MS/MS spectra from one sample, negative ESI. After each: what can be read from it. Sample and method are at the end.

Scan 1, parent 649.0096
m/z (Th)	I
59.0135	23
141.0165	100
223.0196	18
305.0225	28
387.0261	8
Reads as salt cluster ion (C14H24O18PNa6-). (p = 0.87). Elutes at 7.5 min. Collision energy 35.

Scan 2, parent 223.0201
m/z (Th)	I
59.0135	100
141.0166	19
Reads as salt cluster ion (C6H9O6Na2-). (p = 0.97). Elutes at 7.5 min. Collision energy 35.

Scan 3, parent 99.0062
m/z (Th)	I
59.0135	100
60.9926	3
Reads as salt cluster ion (C2H4O3Na-). This scan alone may not settle the call. (p = 0.95). Elutes at 7.5 min. Collision energy 35.

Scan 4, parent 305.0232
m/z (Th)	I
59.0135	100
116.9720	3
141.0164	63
Reads as salt cluster ion (C8H12O8Na3-). This scan alone may not settle the call. (p = 0.95). Elutes at 7.6 min. Collision energy 35.

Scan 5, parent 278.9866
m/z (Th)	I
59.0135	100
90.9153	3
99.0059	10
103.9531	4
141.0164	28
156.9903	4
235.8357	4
Reads as salt cluster ion (C4H10O9PNa2-). (p = 0.97). Elutes at 7.6 min. Collision energy 35.

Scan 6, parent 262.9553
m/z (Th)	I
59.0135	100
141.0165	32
Reads as salt cluster ion (C4H6O8ClNa2-). (p = 0.97) The spectrum may be mixed. Elutes at 7.6 min. Collision energy 35.

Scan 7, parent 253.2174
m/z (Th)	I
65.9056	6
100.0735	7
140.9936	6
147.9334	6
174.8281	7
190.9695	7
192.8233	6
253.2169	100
Tentative composition C16H29O2-. Elutes at 7.6 min. Collision energy 35.

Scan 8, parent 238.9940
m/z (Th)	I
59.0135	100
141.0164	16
Reads as salt cluster ion (C4H9O8PNa-). (p = 0.97). Elutes at 7.6 min. Collision energy 35.

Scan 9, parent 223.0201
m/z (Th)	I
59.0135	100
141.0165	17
Reads as salt cluster ion (C6H9O6Na2-). (p = 0.97). Elutes at 7.6 min. Collision energy 35.

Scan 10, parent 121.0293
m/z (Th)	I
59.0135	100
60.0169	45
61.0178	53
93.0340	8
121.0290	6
C7H5O2-; most likely C7H6O2 as [M-H]-. No structure assigned. Elutes at 7.6 min. Collision energy 35.

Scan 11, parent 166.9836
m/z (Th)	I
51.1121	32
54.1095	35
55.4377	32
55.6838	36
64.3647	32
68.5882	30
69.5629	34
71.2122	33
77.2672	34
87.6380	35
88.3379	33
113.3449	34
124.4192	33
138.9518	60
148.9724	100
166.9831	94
Likely inorganic or metal-containing ion. This scan alone may not settle the call. (p = 0.78). Elutes at 7.7 min. Collision energy 35.

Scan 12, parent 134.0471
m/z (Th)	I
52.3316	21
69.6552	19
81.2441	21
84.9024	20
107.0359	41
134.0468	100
Composition C5H4N5-; not identified further. This scan alone may not settle the call. Elutes at 7.7 min. Collision energy 35.

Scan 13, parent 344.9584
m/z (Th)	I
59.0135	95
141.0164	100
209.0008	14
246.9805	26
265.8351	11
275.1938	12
Losses from the precursor: H3PO4 to 246.9805. Elutes at 7.7 min. Collision energy 35.

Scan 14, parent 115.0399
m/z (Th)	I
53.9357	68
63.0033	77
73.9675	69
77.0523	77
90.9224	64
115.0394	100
Tentative composition C5H7O3-. This scan alone may not settle the call. Much of the strong signal is not assigned to this ion. The spectrum may be mixed. Elutes at 7.7 min. Collision energy 35.

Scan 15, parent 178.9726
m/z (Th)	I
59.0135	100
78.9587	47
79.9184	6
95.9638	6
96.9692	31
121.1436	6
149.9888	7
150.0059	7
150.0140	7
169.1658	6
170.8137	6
Reads as salt cluster ion (C2H5O6PNa-). (p = 0.96). Elutes at 7.7 min. Collision energy 35.

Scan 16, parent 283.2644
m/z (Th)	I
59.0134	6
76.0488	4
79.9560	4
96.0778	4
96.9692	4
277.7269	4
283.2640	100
Composition C18H35O2-; not identified further. Elutes at 7.7 min. Collision energy 35.

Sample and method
Species: Vibrio cholerae
MS platform: Thermo Fusion Orbitrap
Study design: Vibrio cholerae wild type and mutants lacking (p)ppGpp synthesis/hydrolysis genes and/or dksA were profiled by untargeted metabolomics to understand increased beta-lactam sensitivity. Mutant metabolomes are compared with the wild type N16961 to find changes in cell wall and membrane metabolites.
Sample metadata: method: hilic neg; strain: N16961 background; material: bacterial cells
Data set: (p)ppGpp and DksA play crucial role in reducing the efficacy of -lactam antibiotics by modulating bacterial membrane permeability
